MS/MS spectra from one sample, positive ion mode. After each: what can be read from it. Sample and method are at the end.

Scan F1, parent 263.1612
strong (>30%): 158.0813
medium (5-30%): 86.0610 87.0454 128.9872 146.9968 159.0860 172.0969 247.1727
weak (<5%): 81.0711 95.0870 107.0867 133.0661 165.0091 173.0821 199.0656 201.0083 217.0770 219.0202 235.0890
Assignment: Ion formula probably C11H23N2O5+. This scan alone may not settle the call. Eluted at 296 s.
Fragment ions: m/z 172.0969 C8H14NO3+ (C3H9NO2 lost); m/z 158.0813 C7H12NO3+; m/z 133.0661 C9H9O+; m/z 86.0610 C4H8NO+

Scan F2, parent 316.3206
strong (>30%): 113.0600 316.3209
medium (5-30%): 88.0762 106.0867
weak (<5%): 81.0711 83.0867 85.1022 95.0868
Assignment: Ion formula C19H42NO2+; adduct and structure open. Eluted at 299 s.

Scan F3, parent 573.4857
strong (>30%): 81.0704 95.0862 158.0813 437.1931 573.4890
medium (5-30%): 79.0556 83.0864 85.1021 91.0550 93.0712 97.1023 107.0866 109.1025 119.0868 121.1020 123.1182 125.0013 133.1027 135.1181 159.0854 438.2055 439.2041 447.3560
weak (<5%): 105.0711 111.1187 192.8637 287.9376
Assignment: Ion formula probably C37H65O4+. Eluted at 292 s.

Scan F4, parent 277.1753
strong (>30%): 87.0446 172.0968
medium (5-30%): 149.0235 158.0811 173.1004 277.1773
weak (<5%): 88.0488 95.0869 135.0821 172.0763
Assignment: Ion formula probably C12H25N2O5+. Eluted at 295 s.
Fragment ions: m/z 277.1773 C12H25N2O5+ precursor; m/z 172.0968 C8H14NO3+; m/z 158.0811 C7H12NO3+; m/z 149.0235 C8H5O3+; m/z 87.0446 C4H7O2+

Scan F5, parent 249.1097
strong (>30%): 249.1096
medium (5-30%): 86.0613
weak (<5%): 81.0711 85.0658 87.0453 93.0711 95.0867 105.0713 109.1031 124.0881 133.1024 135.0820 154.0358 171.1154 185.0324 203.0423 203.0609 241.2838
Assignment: Ion formula probably C12H18NaO4+. This scan alone may not settle the call. Eluted at 289 s.

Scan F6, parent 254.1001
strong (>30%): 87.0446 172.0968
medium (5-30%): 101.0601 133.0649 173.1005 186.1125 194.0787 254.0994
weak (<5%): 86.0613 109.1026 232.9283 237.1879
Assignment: [M+Na]+ of C10H17NO5; best candidate, uncertain: 2-[acetyl(2-acetyloxyethyl)amino]ethyl acetate, CC(=O)OCCN(CCOC(C)=O)C(C)=O. Class: Carboxylic acids and derivatives. Eluted at 288 s.
Fragment ions: m/z 254.0994 C10H17NNaO5+ precursor; m/z 194.0787 C8H13NNaO3+ (C2H4O2 lost); m/z 186.1125 C9H16NO3+ (CHNaO2 lost); m/z 172.0968 C8H14NO3+ (C2H3NaO2 lost); m/z 133.0649 C9H9O+; m/z 101.0601 C5H9O2+; m/z 87.0446 C4H7O2+
Possible structures for C10H17NO5 [M+Na]+ (probability): 2-[acetyl(2-acetyloxyethyl)amino]ethyl acetate, CC(=O)OCCN(CCOC(C)=O)C(C)=O 64%; something else 36%

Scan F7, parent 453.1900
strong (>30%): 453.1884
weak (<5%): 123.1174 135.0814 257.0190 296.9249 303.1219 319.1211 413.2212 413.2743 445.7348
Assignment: Ion formula probably C24H30NaO7+. This scan alone may not settle the call. Eluted at 287 s.

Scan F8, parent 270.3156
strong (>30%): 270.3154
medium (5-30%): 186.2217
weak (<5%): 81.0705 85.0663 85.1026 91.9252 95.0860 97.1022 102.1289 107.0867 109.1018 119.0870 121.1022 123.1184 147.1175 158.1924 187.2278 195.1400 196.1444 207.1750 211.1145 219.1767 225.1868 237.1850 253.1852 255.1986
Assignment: Ion formula C18H40N+; adduct and structure open. Eluted at 297 s.

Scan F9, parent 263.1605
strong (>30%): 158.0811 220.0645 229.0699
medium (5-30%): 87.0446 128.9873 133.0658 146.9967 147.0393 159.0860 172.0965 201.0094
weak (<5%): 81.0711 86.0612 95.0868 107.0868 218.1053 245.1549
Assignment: Ion formula probably C11H23N2O5+. This scan alone may not settle the call. Eluted at 289 s.
Fragment ions: m/z 172.0965 C8H14NO3+ (C3H9NO2 lost); m/z 158.0811 C7H12NO3+; m/z 133.0658 C9H9O+; m/z 87.0446 C4H7O2+; m/z 86.0612 C4H8NO+

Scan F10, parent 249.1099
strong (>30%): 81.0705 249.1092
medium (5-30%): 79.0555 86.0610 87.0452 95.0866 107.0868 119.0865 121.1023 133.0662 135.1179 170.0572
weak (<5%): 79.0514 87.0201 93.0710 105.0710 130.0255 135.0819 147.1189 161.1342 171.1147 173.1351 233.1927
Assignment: Ion formula probably C12H18NaO4+. Eluted at 300 s.
Fragment ions: m/z 249.1092 C12H18NaO4+ precursor; m/z 135.1179 C10H15+; m/z 121.1023 C9H13+; m/z 119.0865 C9H11+; m/z 107.0868 C8H11+; m/z 105.0710 C8H9+; m/z 95.0866 C7H11+; m/z 93.0710 C7H9+; m/z 87.0452 C4H7O2+; m/z 81.0705 C6H9+

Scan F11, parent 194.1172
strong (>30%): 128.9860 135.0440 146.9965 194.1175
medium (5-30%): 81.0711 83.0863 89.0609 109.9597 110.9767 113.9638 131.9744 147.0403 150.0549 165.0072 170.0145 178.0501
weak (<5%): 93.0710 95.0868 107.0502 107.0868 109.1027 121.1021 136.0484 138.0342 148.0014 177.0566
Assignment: Ion formula probably C11H16NO2+. Some main peaks are unassigned, so the spectrum may be mixed. Eluted at 292 s.

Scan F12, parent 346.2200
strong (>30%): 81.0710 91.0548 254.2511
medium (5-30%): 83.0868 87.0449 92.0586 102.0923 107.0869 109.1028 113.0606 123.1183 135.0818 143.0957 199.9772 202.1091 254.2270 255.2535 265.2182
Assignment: Fragments with one fitting formula: 113.0606 C6H9O2+, 102.0923 C5H12NO+, 91.0548 C7H7+, 87.0449 C4H7O2+. No confident formula. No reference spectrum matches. Eluted at 295 s.

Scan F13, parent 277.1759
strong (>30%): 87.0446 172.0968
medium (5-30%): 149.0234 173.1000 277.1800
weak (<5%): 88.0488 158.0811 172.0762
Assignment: Ion formula probably C12H25N2O5+. Eluted at 288 s.
Fragment ions: m/z 172.0968 C8H14NO3+; m/z 158.0811 C7H12NO3+; m/z 149.0234 C8H5O3+; m/z 87.0446 C4H7O2+

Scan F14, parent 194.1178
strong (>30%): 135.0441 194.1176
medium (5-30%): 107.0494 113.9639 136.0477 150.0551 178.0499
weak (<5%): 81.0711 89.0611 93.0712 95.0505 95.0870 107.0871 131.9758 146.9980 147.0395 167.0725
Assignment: Ion formula probably C11H16NO2+. Eluted at 298 s.
Fragment ions: m/z 194.1176 C11H16NO2+ precursor; m/z 150.0551 C8H8NO2+ (C3H8 lost); m/z 135.0441 C8H7O2+ (C3H9N lost); m/z 107.0494 C7H7O+ (C4H9NO lost); m/z 81.0711 C6H9+

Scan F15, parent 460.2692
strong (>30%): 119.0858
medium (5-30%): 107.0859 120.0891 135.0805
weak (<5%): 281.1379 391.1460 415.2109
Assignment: C26H38NO6+; most likely C26H34O6 as [M+NH4]+. No structure assigned. This scan alone may not settle the call. Eluted at 299 s.
Fragment ions: m/z 135.0805 C9H11O+; m/z 119.0858 C9H11+; m/z 107.0859 C8H11+

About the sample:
Instrument: Q-Exactive
Method: Q-Exactive LC-MS/MS
Run type: blank
Study: 3D-Maize I
Repository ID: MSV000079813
